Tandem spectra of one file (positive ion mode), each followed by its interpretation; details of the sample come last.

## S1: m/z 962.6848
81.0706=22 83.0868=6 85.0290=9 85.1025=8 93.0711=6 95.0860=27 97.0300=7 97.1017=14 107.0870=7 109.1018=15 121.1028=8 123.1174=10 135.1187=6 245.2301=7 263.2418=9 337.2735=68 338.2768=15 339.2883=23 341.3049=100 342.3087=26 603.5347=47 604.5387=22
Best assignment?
Small ions: 123.1174 C9H15+, 109.1018 C8H13+, 97.1017 C7H13+, 95.0860 C7H11+, 85.0290 C4H5O2+, 81.0706 C6H9+. RT 7.5 min.

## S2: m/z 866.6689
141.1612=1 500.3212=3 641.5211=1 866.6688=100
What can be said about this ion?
Best ion formula, uncertain: C48H93NNaO10+. (p = 0.54). RT 7.5 min.

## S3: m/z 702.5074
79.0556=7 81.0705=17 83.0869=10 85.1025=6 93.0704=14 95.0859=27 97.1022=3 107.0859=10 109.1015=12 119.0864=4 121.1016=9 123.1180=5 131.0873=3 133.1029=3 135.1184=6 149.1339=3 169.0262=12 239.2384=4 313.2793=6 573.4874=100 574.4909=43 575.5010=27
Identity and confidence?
Best ion formula, uncertain: C38H73NO8P+. (p = 0.68). RT 7.5 min.
Peaks: 81.0705 = C6H9+; 93.0704 = C7H9+; 95.0859 = C7H11+; 107.0859 = C8H11+; 109.1015 = C8H13+; 119.0864 = C9H11+; 121.1016 = C9H13+; 123.1180 = C9H15+; 169.0262 = C4H10O5P+; 573.4874 = C37H65O4+

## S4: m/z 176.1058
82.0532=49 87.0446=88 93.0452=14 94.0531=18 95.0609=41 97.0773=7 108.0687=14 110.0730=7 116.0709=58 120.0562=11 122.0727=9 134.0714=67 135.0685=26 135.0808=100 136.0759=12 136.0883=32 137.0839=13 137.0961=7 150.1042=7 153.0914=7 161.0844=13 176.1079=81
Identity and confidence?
Best ion formula, uncertain: C11H14NO+. RT 7.6 min.

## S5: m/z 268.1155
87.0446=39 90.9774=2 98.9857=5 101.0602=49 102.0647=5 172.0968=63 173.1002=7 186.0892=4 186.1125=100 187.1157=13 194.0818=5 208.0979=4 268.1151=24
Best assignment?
Likely formula C11H19NO5 ([M+Na]+, ion C11H19NNaO5+). Class: Carboxylic acids and derivatives. This ion alone may not settle the call. (p = 0.81). RT 7.6 min.
Peaks: 87.0446 = C4H7O2+; 101.0602 = C5H9O2+; 172.0968 = C8H14NO3+; 186.1125 = C9H16NO3+; 194.0818 = C10H12NO3+; 208.0979 = C11H14NO3+; 268.1151 = precursor

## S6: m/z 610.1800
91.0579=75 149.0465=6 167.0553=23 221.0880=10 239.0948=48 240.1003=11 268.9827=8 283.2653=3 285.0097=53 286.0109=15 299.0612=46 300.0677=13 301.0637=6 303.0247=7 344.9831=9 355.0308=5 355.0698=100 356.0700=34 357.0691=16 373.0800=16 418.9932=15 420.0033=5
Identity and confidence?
Likely siloxane background ion. (p = 0.95). RT 7.6 min.

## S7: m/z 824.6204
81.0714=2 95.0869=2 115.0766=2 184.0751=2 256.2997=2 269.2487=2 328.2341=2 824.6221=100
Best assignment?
Best ion formula, uncertain: C47H87NO8P+. A better scan would help confirm this. RT 7.7 min.

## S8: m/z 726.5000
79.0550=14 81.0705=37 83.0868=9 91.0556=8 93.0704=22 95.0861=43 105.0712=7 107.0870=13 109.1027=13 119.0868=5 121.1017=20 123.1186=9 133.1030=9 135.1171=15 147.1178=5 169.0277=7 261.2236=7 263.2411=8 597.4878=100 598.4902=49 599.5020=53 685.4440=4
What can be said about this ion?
Small ions: 147.1178 C11H15+, 135.1171 C10H15+, 121.1017 C9H13+, 95.0861 C7H11+, 93.0704 C7H9+, 81.0705 C6H9+, 79.0550 C6H7+. RT 7.7 min.

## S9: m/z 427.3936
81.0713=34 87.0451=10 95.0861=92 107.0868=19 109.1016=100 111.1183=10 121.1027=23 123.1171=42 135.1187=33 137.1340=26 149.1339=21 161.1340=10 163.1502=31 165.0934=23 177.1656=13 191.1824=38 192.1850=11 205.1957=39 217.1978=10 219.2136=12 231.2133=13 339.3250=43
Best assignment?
Ion formula C30H51O+; adduct and structure open. This ion alone may not settle the call. RT 7.7 min.

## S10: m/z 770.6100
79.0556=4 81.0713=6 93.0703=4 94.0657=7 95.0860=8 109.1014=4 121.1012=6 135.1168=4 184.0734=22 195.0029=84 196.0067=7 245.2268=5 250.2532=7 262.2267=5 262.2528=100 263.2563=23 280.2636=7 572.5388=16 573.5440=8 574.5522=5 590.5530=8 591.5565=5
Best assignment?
Likely formula C44H83NO9 ([M+H]+, ion C44H84NO9+). Class: Sphingolipids. A better scan would help confirm this. (p = 0.82). RT 7.7 min.
Peaks: 94.0657 = C6H8N+; 95.0860 = C7H11+; 109.1014 = C8H13+; 121.1012 = C9H13+; 184.0734 = C9H12O4+•; 245.2268 = C18H29+; 250.2532 = C17H32N+; 262.2528 = C18H32N+; 280.2636 = C18H34NO+; 573.5440 = C35H73O5+; 590.5530 = C38H72NO3+

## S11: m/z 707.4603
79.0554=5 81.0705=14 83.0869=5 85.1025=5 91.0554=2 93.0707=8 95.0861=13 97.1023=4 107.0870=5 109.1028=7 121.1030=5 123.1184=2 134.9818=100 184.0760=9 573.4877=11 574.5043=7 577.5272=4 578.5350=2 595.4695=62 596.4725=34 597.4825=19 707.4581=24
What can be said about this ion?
Best ion formula, uncertain: C38H69NaO8P+. A better scan would help confirm this. (p = 0.73). RT 7.7 min.
Ranked candidates for C38H69O8P [M+Na]+: 14% CCC=CCC=CCC=CCCCCCCCC(=O)OC(COC(=O)CCCCCCCCCCCCCCC)COP(=O)(O)OC; 8% CCC=CCC=CCC=CCCCCCCCCCC(=O)OC(COC(=O)CCCCCCCCCCCCC)COP(=O)(O)OC; 3% CCCCC=CCC=CCCCCCCCC(=O)OC(COC(=O)CCCCCCCC=CCCCCCCC)COP(=O)(O)OC; 75% not listed
Peaks: 81.0705 = C6H9+; 93.0707 = C7H9+; 95.0861 = C7H11+; 97.1023 = C7H13+; 134.9818 = CH5NaO4P+; 707.4581 = precursor

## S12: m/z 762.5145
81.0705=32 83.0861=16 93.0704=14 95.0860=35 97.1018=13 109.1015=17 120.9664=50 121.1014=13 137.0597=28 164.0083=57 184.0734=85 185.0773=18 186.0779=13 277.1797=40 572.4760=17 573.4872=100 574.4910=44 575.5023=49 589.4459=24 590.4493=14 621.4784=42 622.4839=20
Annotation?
Small ions: 121.1014 C9H13+, 109.1015 C8H13+, 97.1018 C7H13+, 95.0860 C7H11+, 93.0704 C7H9+, 83.0861 C6H11+, 81.0705 C6H9+. RT 7.7 min.

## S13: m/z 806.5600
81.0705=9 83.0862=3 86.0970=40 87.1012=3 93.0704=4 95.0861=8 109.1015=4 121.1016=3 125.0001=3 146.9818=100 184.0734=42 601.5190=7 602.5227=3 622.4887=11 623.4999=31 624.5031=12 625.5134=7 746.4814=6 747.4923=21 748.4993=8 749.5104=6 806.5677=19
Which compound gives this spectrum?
Small ions: 95.0861 C7H11+, 86.0970 C5H12N+, 81.0705 C6H9+. RT 7.7 min.

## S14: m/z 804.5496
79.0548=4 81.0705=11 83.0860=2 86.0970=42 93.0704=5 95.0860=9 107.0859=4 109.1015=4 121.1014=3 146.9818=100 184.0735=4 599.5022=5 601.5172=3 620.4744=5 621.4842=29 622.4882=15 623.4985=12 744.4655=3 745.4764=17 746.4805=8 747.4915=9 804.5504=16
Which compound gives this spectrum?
Tentatively the lipid PC 36:4 (C44H80NO8P, [M+Na]+). (p = 0.59). RT 7.7 min.
Peaks: 81.0705 = C6H9+; 86.0970 = C5H12N+; 93.0704 = C7H9+; 95.0860 = C7H11+; 109.1015 = C8H13+; 146.9818 = C2H5NaO4P+; 745.4764 = C41H71NaO8P+; 804.5504 = precursor

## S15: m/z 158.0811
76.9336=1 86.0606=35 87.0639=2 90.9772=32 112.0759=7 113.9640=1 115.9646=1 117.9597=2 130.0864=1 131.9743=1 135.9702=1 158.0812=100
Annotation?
Best ion formula, uncertain: C7H12NO3+. (p = 0.56). RT 7.8 min.
Peaks: 86.0606 = C4H8NO+; 112.0759 = C6H10NO+; 158.0812 = precursor

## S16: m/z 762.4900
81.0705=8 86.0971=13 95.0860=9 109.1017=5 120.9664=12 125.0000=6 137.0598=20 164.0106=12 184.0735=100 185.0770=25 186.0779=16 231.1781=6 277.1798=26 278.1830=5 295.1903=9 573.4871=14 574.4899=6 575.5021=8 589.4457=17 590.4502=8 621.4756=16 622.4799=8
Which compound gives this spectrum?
Small ions: 109.1017 C8H13+, 95.0860 C7H11+, 86.0971 C5H12N+, 81.0705 C6H9+. RT 7.8 min.

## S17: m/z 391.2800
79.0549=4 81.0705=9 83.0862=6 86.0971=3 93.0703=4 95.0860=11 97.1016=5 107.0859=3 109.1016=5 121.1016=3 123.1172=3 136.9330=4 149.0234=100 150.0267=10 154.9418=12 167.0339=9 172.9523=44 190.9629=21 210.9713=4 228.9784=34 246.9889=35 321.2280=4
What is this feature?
Small ions: 109.1016 C8H13+, 95.0860 C7H11+, 83.0862 C6H11+, 81.0705 C6H9+. RT 7.8 min.

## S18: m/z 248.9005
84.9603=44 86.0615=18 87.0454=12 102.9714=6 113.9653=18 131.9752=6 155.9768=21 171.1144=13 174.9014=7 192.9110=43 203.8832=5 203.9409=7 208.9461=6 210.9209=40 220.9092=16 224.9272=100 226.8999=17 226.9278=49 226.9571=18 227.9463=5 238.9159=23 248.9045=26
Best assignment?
Likely inorganic or metal-containing ion. (p = 0.80). RT 7.9 min.

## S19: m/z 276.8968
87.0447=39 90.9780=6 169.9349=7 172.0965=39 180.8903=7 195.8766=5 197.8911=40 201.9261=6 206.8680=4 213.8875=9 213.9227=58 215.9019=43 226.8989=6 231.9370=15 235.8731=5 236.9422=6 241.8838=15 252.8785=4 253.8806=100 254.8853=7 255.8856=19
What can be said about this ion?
Likely inorganic or metal-containing ion. (p = 0.80). RT 8.0 min.

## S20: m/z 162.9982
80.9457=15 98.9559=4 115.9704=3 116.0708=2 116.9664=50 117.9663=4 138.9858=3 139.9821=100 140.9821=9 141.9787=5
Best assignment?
Likely inorganic or metal-containing ion. (p = 0.80). RT 8.4 min.

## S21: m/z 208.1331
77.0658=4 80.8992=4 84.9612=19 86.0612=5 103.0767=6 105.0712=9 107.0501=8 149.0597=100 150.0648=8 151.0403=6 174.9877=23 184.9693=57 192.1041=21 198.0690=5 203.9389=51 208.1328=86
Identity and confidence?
Best ion formula, uncertain: C12H18NO2+. RT 8.7 min.

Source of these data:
Source: Zea mays
Mass spectrometer: Q-Exactive
Study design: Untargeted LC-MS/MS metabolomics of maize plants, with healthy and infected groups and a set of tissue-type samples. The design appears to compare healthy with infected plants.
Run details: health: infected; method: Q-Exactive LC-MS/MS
Project: 3D-Maize I
Keywords: Maize, Metabolomics, LC-MS/MS
Accession: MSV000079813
